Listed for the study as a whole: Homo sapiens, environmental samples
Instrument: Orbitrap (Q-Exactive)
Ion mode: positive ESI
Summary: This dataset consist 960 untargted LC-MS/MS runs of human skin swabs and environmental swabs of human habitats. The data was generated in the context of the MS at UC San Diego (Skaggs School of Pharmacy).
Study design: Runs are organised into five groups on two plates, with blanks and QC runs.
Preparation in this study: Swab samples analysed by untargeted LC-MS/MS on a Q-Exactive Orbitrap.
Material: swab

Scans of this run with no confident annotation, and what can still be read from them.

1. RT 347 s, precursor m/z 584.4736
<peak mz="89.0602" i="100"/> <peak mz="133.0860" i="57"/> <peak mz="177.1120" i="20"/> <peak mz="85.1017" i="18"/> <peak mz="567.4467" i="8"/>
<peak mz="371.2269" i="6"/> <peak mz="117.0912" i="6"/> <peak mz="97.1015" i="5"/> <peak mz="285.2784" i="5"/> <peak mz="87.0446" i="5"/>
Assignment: [M+NH4]+ of C30H62O9; a weak lead is CCCCCCCCCCCCCCOCCOCCOCCOCCOCCOCCOCCOCCO or something close to it. (p = 0.65).
Structure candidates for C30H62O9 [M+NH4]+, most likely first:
CCCCCCCCCCCCCCOCCOCCOCCOCCOCCOCCOCCOCCO 65%
other 35%
Peak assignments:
85.1017 C6H13+
87.0446 C4H7O2+
89.0602 C4H9O2+
97.1015 C7H13+
117.0912 C6H13O2+
177.1120 C8H17O4+
285.2784 C18H37O2+
371.2269 C16H35O9+
567.4467 C30H63O9+

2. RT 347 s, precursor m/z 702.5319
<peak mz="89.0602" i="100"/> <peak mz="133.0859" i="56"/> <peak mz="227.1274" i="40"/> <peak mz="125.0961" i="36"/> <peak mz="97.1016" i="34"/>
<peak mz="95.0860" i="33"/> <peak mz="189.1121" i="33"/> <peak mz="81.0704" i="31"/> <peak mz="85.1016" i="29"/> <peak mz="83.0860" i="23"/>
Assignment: Ion formula probably C35H76NO12+. A better scan would help confirm this. (p = 0.71).
Peak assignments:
81.0704 C6H9+
83.0860 C6H11+
85.1016 C6H13+
89.0602 C4H9O2+
95.0860 C7H11+
97.1016 C7H13+
189.1121 C9H17O4+
227.1274 C12H19O4+

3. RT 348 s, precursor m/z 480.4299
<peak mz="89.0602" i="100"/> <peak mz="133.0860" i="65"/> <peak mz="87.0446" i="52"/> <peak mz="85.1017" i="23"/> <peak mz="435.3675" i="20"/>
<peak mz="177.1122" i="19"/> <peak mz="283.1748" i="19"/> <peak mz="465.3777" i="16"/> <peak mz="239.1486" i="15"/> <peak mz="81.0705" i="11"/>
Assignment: Small ions: 89.0602 C4H9O2+, 87.0446 C4H7O2+, 85.1017 C6H13+, 81.0705 C6H9+. Formula: undetermined. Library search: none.

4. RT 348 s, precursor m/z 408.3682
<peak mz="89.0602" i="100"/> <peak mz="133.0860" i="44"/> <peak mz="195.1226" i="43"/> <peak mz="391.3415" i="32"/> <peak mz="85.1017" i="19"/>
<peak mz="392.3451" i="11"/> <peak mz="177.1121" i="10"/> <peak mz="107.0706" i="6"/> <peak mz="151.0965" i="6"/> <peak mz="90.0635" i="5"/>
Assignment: [M+NH4]+ of C22H46O5; a weak lead is 2-[2-[2-(2-tetradecoxyethoxy)ethoxy]ethoxy]ethanol, CCCCCCCCCCCCCCOCCOCCOCCOCCO or something close to it. (p = 0.69).
Structure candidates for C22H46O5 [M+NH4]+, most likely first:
2-[2-[2-(2-tetradecoxyethoxy)ethoxy]ethoxy]ethanol, CCCCCCCCCCCCCCOCCOCCOCCOCCO 69%
other 31%
Peak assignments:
85.1017 C6H13+
107.0706 C4H11O3+
151.0965 C6H15O4+
195.1226 C8H19O5+
391.3415 C22H47O5+

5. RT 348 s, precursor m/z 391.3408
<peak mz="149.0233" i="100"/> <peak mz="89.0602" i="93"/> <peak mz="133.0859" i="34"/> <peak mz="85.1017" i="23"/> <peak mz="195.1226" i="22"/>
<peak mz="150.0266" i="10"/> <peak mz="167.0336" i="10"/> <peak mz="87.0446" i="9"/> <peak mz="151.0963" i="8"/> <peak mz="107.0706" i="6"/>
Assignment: Ion formula C22H47O5+; adduct and structure open. (p = 1.00).
Peak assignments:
85.1017 C6H13+
87.0446 C4H7O2+
107.0706 C4H11O3+
151.0963 C6H15O4+
195.1226 C8H19O5+

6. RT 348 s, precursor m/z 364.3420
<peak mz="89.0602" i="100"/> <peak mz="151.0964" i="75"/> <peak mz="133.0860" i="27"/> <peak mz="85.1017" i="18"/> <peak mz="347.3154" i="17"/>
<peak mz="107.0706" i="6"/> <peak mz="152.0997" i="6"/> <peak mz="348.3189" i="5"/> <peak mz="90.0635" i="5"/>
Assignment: [M+NH4]+ of C20H42O4; a weak lead is 2-[2-(2-tetradecoxyethoxy)ethoxy]ethanol, CCCCCCCCCCCCCCOCCOCCOCCO or something close to it. (p = 0.61).
Structure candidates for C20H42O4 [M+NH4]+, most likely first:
2-[2-(2-tetradecoxyethoxy)ethoxy]ethanol, CCCCCCCCCCCCCCOCCOCCOCCO 61%
other 39%
Peak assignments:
85.1017 C6H13+
107.0706 C4H11O3+
151.0964 C6H15O4+
347.3154 C20H43O4+

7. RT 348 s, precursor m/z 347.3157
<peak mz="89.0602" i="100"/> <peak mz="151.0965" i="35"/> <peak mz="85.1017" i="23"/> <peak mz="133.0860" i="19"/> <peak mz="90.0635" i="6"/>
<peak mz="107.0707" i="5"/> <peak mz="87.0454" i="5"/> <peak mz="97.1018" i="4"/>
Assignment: Likely 2-[2-(2-tetradecoxyethoxy)ethoxy]ethanol, CCCCCCCCCCCCCCOCCOCCOCCO or a close isomer (C20H42O4, [M+H]+). Class: Organooxygen compounds. (p = 0.72).
Structure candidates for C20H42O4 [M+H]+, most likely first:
2-[2-(2-tetradecoxyethoxy)ethoxy]ethanol, CCCCCCCCCCCCCCOCCOCCOCCO 72%
other 28%
Peak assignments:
85.1017 C6H13+
97.1018 C7H13+
107.0707 C4H11O3+
151.0965 C6H15O4+

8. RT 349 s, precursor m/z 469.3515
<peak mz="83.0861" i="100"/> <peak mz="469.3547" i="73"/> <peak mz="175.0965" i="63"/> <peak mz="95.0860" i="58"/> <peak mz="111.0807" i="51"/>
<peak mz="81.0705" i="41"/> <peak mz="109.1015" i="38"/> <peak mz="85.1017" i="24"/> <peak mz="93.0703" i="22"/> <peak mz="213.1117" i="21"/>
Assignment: Ion formula probably C27H49O6+. (p = 0.88).
Peak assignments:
81.0705 C6H9+
83.0861 C6H11+
85.1017 C6H13+
93.0703 C7H9+
95.0860 C7H11+
109.1015 C8H13+
111.0807 C7H11O+
175.0965 C8H15O4+
213.1117 C11H17O4+
469.3547 C27H49O6+ precursor

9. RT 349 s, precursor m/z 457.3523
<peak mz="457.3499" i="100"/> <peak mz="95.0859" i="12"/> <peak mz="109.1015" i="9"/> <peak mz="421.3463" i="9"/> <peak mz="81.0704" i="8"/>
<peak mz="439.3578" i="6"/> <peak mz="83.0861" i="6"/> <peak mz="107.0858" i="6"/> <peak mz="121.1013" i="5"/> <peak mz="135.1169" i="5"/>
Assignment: Small ions: 135.1169 C10H15+, 109.1015 C8H13+, 107.0858 C8H11+, 95.0859 C7H11+, 83.0861 C6H11+, 81.0704 C6H9+. Formula: undetermined. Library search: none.

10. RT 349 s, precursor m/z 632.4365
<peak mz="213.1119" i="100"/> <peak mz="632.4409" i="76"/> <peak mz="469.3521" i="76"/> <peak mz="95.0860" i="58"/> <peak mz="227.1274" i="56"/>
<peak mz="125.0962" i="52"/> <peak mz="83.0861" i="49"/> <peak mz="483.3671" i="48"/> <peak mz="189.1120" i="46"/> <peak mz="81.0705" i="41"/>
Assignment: Ion formula probably C33H62NO10+. (p = 0.56).
Peak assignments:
81.0705 C6H9+
83.0861 C6H11+
95.0860 C7H11+
189.1120 C9H17O4+
213.1119 C11H17O4+
227.1274 C12H19O4+
469.3521 C27H49O6+
483.3671 C28H51O6+
632.4409 C33H62NO10+ precursor

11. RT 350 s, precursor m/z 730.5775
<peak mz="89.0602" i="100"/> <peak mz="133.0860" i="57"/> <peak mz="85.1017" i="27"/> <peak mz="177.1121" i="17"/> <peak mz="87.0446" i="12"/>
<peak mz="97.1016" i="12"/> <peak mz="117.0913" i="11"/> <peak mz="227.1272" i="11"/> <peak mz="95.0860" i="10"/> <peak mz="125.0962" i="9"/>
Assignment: Small ions: 117.0913 C6H13O2+, 97.1016 C7H13+, 95.0860 C7H11+, 89.0602 C4H9O2+, 87.0446 C4H7O2+, 85.1017 C6H13+. Formula: undetermined. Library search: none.

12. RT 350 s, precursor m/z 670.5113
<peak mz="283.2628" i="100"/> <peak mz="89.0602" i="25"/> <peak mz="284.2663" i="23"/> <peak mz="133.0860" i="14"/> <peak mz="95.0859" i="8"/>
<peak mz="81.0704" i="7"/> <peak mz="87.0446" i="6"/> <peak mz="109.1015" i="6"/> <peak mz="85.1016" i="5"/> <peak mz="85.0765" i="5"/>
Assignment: Likely CCCCCCCCCCCCCCCC(=O)OCCOCCOCCOCCOCCOCCOCCOCCOCCO or a close isomer (C34H68O11, [M+NH4]+). (p = 0.70).
Structure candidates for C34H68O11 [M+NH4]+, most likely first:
CCCCCCCCCCCCCCCC(=O)OCCOCCOCCOCCOCCOCCOCCOCCOCCO 70%
other 30%
Peak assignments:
81.0704 C6H9+
85.1016 C6H13+
87.0446 C4H7O2+
89.0602 C4H9O2+
95.0859 C7H11+
109.1015 C8H13+
283.2628 C18H35O2+

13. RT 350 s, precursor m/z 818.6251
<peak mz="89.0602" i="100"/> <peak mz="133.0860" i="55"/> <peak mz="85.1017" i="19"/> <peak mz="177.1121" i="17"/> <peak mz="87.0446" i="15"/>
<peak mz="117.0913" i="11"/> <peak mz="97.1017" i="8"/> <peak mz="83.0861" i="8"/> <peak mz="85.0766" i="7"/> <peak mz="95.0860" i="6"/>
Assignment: C41H88NO14+; most likely C41H84O14 as [M+NH4]+. No structure assigned. (p = 0.81).
Structure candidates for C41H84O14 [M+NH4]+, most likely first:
CCCCCCCCCCCCCCCOCCOCCOCCOCCOCCOCCOCCOCCOCCOCCOCCOCCOCCO 50%
other 50%
Peak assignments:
83.0861 C6H11+
85.1017 C6H13+
87.0446 C4H7O2+
89.0602 C4H9O2+
95.0860 C7H11+
97.1017 C7H13+
117.0913 C6H13O2+
177.1121 C8H17O4+

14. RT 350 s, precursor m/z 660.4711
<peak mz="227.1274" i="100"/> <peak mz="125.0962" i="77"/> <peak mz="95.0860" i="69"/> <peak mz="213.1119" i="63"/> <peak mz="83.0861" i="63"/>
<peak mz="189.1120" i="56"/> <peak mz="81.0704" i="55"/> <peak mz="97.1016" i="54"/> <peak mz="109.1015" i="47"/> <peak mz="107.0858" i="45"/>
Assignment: Ion formula probably C35H66NO10+.
Peak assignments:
81.0704 C6H9+
83.0861 C6H11+
95.0860 C7H11+
97.1016 C7H13+
107.0858 C8H11+
109.1015 C8H13+
189.1120 C9H17O4+
213.1119 C11H17O4+
227.1274 C12H19O4+

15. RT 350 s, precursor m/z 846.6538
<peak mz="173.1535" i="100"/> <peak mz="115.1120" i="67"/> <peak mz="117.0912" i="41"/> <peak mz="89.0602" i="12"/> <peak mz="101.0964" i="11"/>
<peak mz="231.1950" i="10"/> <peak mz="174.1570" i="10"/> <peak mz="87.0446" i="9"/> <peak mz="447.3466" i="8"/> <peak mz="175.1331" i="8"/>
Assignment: C43H92NO14+; most likely C43H88O14 as [M+NH4]+. No structure assigned. (p = 0.81).
Structure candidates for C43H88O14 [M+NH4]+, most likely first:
CCCCOCC(C)OCC(C)OCC(C)OCC(C)OCC(C)OCC(C)OCC(C)OCC(C)OCC(C)OCC(C)OCC(C)OCC(C)OCC(C)O (in silico) 17%
CCCCOC(C)COC(C)COC(C)COC(C)COC(C)COC(C)COC(C)COC(C)COC(C)COC(C)COC(C)COC(C)COC(C)CO 9%
other 74%
Peak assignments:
87.0446 C4H7O2+
89.0602 C4H9O2+
101.0964 C6H13O+
115.1120 C7H15O+
117.0912 C6H13O2+
173.1535 C10H21O2+
175.1331 C9H19O3+
231.1950 C13H27O3+
447.3466 C28H47O4+

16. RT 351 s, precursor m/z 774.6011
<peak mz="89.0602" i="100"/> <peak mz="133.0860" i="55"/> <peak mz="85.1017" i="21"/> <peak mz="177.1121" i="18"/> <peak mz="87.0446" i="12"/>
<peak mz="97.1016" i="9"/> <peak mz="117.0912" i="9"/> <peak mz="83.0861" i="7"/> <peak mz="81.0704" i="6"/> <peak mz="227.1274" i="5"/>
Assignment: Small ions: 117.0912 C6H13O2+, 97.1016 C7H13+, 89.0602 C4H9O2+, 87.0446 C4H7O2+, 85.1017 C6H13+, 83.0861 C6H11+, 81.0704 C6H9+. Formula: undetermined. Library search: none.

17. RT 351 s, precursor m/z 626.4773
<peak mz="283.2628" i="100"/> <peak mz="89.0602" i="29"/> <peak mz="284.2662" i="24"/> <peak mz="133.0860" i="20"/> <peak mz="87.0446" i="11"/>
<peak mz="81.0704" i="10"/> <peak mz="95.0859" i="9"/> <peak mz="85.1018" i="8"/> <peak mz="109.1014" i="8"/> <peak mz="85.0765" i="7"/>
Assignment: Small ions: 109.1014 C8H13+, 95.0859 C7H11+, 89.0602 C4H9O2+, 87.0446 C4H7O2+, 85.1018 C6H13+, 85.0765 C4H9N2+, 81.0704 C6H9+. Formula: undetermined. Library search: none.

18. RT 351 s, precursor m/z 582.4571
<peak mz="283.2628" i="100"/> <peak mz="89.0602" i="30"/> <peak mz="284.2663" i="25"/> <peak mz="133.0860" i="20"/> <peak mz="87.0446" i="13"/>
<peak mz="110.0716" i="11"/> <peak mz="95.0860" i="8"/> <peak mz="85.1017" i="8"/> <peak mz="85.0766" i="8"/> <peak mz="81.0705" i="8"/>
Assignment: [M+NH4]+ of C30H60O9; a weak lead is CCCCCCCCCCCCCCCC(=O)OCCOCCOCCOCCOCCOCCOCCO or something close to it. (p = 0.67).
Structure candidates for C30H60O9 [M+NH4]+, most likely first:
CCCCCCCCCCCCCCCC(=O)OCCOCCOCCOCCOCCOCCOCCO 67%
other 33%
Peak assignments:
81.0705 C6H9+
85.1017 C6H13+
87.0446 C4H7O2+
89.0602 C4H9O2+
95.0860 C7H11+
283.2628 C18H35O2+

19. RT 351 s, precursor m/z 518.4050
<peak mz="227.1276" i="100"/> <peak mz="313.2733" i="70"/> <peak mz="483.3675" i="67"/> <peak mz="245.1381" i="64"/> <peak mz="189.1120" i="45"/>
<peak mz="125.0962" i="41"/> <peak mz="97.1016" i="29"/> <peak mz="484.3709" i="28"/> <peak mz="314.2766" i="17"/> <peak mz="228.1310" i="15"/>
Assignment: Ion formula probably C28H56NO7+.
Peak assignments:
97.1016 C7H13+
189.1120 C9H17O4+
227.1276 C12H19O4+
245.1381 C12H21O5+
313.2733 C19H37O3+
483.3675 C28H51O6+

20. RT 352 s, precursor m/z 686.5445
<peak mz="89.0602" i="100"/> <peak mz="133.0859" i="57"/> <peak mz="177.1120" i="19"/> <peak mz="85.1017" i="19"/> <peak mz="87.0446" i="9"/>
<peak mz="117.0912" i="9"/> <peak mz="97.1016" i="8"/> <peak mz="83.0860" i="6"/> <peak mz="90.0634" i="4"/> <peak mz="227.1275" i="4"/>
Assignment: [M+NH4]+ of C35H72O11; a weak lead is CCCCCCCCCCCCCCCOCCOCCOCCOCCOCCOCCOCCOCCOCCOCCO or something close to it. (p = 0.61).
Structure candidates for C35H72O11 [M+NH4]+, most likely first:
CCCCCCCCCCCCCCCOCCOCCOCCOCCOCCOCCOCCOCCOCCOCCO 61%
other 39%
Peak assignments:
83.0860 C6H11+
85.1017 C6H13+
87.0446 C4H7O2+
89.0602 C4H9O2+
97.1016 C7H13+
117.0912 C6H13O2+
177.1120 C8H17O4+
227.1275 C12H19O4+

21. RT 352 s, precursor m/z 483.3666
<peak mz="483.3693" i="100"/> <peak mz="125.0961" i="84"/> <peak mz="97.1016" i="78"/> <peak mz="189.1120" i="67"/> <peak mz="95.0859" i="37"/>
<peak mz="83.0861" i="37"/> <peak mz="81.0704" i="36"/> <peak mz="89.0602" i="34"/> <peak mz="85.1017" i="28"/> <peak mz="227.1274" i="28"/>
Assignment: Ion formula probably C28H51O6+. May be an in-source fragment. (p = 0.83).
Peak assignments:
81.0704 C6H9+
83.0861 C6H11+
85.1017 C6H13+
95.0859 C7H11+
97.1016 C7H13+
189.1120 C9H17O4+
227.1274 C12H19O4+
483.3693 C28H51O6+ precursor

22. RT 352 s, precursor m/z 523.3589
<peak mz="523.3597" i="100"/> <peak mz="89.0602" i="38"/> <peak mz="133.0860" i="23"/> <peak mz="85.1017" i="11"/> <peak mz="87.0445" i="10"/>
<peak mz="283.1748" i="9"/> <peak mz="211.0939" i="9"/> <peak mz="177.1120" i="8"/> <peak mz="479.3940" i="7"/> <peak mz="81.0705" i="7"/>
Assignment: Ion formula probably C28H52NaO7+.
Peak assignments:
81.0705 C6H9+
85.1017 C6H13+
87.0445 C4H7O2+
211.0939 C9H16NaO4+
283.1748 C12H27O7+
523.3597 C28H52NaO7+ precursor

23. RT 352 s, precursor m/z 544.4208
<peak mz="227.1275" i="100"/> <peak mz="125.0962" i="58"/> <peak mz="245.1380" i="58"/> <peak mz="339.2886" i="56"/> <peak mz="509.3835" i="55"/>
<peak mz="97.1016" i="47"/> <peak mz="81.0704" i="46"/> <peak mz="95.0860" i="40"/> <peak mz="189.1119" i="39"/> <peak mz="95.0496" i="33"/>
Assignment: Ion formula probably C30H58NO7+.
Peak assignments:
81.0704 C6H9+
95.0496 C6H7O+
95.0860 C7H11+
97.1016 C7H13+
189.1119 C9H17O4+
227.1275 C12H19O4+
245.1380 C12H21O5+
339.2886 C21H39O3+
509.3835 C30H53O6+

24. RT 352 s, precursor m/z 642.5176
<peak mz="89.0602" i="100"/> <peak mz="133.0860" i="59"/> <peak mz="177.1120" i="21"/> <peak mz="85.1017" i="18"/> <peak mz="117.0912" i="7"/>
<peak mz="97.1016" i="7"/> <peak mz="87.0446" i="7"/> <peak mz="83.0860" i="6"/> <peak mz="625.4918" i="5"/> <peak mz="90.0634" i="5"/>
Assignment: [M+NH4]+ of C33H68O10; a weak lead is CCCCCCCCCCCCCCCOCCOCCOCCOCCOCCOCCOCCOCCOCCO or something close to it. (p = 0.51).
Structure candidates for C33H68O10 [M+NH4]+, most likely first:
CCCCCCCCCCCCCCCOCCOCCOCCOCCOCCOCCOCCOCCOCCO 51%
other 49%
Peak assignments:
83.0860 C6H11+
85.1017 C6H13+
87.0446 C4H7O2+
89.0602 C4H9O2+
97.1016 C7H13+
117.0912 C6H13O2+
177.1120 C8H17O4+
625.4918 C33H69O10+

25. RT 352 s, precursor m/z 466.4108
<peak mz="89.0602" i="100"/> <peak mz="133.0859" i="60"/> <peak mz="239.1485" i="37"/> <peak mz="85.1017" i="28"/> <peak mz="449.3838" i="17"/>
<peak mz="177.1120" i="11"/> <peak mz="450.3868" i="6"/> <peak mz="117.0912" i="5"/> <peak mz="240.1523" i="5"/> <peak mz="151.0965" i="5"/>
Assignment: [M+NH4]+ of C25H52O6; a weak lead is CCCCCCCCCCCCCCCOCCOCCOCCOCCOCCO or something close to it. (p = 0.53).
Structure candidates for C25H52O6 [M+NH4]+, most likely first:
CCCCCCCCCCCCCCCOCCOCCOCCOCCOCCO 53%
other 47%
Peak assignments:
85.1017 C6H13+
117.0912 C6H13O2+
151.0965 C6H15O4+
239.1485 C10H23O6+
449.3838 C25H53O6+

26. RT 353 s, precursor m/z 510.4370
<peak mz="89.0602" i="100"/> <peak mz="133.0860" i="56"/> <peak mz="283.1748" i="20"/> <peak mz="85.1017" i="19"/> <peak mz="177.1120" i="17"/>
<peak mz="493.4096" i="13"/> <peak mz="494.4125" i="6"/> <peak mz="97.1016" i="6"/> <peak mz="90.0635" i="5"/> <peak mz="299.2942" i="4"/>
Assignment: [M+NH4]+ of C27H56O7; a weak lead is CCCCCCCCCCCCCCCOCCOCCOCCOCCOCCOCCO or something close to it. Class: Organooxygen compounds. (p = 0.51).
Structure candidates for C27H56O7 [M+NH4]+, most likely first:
CCCCCCCCCCCCCCCOCCOCCOCCOCCOCCOCCO 51%
other 49%
Peak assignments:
85.1017 C6H13+
97.1016 C7H13+
283.1748 C12H27O7+
493.4096 C27H57O7+

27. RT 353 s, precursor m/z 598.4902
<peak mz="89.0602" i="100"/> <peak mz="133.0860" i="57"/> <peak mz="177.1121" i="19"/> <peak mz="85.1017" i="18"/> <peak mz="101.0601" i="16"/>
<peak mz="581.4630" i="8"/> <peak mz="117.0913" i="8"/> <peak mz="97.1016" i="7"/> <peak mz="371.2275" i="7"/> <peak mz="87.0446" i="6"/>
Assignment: [M+NH4]+ of C31H64O9; a weak lead is CCCCCCCCCCCCCCCOCCOCCOCCOCCOCCOCCOCCOCCO or something close to it. Class: Organooxygen compounds. (p = 0.66).
Structure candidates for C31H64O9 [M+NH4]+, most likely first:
CCCCCCCCCCCCCCCOCCOCCOCCOCCOCCOCCOCCOCCO 66%
other 34%
Peak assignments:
85.1017 C6H13+
87.0446 C4H7O2+
97.1016 C7H13+
101.0601 C5H9O2+
117.0913 C6H13O2+
371.2275 C16H35O9+
581.4630 C31H65O9+

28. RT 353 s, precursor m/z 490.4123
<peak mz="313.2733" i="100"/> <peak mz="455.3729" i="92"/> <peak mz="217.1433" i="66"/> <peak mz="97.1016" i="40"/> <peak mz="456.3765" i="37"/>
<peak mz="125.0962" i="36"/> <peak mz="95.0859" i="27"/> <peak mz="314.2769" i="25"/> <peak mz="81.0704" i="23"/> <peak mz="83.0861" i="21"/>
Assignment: Ion formula probably C27H56NO6+.
Peak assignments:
81.0704 C6H9+
83.0861 C6H11+
95.0859 C7H11+
97.1016 C7H13+
217.1433 C11H21O4+
313.2733 C19H37O3+
455.3729 C27H51O5+

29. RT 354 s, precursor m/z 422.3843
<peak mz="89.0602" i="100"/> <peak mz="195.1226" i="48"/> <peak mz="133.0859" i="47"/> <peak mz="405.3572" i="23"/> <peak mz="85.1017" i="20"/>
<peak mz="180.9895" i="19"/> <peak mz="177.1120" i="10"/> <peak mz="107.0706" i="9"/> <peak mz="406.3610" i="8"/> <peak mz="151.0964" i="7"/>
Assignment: [M+NH4]+ of C23H48O5; a weak lead is 2-[2-[2-(2-pentadecoxyethoxy)ethoxy]ethoxy]ethanol, CCCCCCCCCCCCCCCOCCOCCOCCOCCO or something close to it. (p = 0.53).
Structure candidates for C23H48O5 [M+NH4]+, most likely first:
2-[2-[2-(2-pentadecoxyethoxy)ethoxy]ethoxy]ethanol, CCCCCCCCCCCCCCCOCCOCCOCCOCCO 53%
other 47%
Peak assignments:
85.1017 C6H13+
107.0706 C4H11O3+
151.0964 C6H15O4+
195.1226 C8H19O5+
405.3572 C23H49O5+

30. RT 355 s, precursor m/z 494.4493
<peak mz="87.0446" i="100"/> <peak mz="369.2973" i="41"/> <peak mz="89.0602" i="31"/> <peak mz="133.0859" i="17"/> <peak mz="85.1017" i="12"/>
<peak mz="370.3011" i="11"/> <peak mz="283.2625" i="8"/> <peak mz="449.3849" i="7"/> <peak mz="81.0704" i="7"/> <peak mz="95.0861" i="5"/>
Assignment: Small ions: 95.0861 C7H11+, 89.0602 C4H9O2+, 87.0446 C4H7O2+, 85.1017 C6H13+, 81.0704 C6H9+. Formula: undetermined. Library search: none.

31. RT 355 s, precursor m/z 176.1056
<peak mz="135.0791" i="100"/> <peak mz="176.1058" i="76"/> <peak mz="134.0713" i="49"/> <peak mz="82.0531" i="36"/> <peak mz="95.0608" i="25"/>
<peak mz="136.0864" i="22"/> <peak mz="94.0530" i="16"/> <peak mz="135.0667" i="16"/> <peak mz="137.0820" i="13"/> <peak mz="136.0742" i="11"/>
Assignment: Small ions: 136.0864 C7H10N3+, 134.0713 C7H8N3+. Formula: undetermined. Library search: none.

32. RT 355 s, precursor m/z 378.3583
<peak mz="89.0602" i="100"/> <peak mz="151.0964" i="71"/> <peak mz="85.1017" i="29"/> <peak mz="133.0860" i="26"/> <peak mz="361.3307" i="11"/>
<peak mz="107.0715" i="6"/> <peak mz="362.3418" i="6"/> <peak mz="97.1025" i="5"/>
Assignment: [M+NH4]+ of C21H44O4; a weak lead is 2-[2-(2-pentadecoxyethoxy)ethoxy]ethanol, CCCCCCCCCCCCCCCOCCOCCOCCO or something close to it. (p = 0.65).
Structure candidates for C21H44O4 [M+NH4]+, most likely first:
2-[2-(2-pentadecoxyethoxy)ethoxy]ethanol, CCCCCCCCCCCCCCCOCCOCCOCCO 65%
other 35%
Peak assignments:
85.1017 C6H13+
151.0964 C6H15O4+
361.3307 C21H45O4+

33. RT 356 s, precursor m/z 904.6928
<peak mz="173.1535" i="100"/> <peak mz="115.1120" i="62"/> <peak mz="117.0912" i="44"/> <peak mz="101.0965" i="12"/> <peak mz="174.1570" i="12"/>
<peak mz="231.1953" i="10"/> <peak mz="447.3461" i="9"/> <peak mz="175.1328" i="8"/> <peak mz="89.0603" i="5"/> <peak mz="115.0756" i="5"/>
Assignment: Ion formula probably C46H98NO15+. Class: Organooxygen compounds. (p = 0.66).
Structure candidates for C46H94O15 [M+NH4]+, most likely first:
CCCCOCC(C)OCC(C)OCC(C)OCC(C)OCC(C)OCC(C)OCC(C)OCC(C)OCC(C)OCC(C)OCC(C)OCC(C)OCC(C)OCC(C)O 43%
CCCCOC(C)COC(C)COC(C)COC(C)COC(C)COC(C)COC(C)COC(C)COC(C)COC(C)COC(C)COC(C)COC(C)COC(C)CO 9%
other 48%
Peak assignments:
89.0603 C4H9O2+
101.0965 C6H13O+
115.0756 C6H11O2+
115.1120 C7H15O+
117.0912 C6H13O2+
173.1535 C10H21O2+
175.1328 C9H19O3+
231.1953 C13H27O3+
447.3461 C28H47O4+

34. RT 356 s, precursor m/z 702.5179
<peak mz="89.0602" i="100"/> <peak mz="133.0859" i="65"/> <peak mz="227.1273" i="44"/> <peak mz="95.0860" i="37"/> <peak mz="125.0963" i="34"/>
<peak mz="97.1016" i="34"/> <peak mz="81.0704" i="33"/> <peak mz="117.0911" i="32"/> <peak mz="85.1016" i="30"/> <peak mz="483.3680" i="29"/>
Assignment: Ion formula probably C38H72NO10+. A better scan would help confirm this. (p = 0.78).
Structure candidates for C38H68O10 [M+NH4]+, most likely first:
CCCCCCCCCc1ccc(OCCOCCOCCOCCOCCOCCOCCOCCOC(=O)CCCCCC)cc1 21%
other 79%
Peak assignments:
81.0704 C6H9+
85.1016 C6H13+
95.0860 C7H11+
97.1016 C7H13+
117.0911 C6H13O2+
227.1273 C12H19O4+
483.3680 C28H51O6+
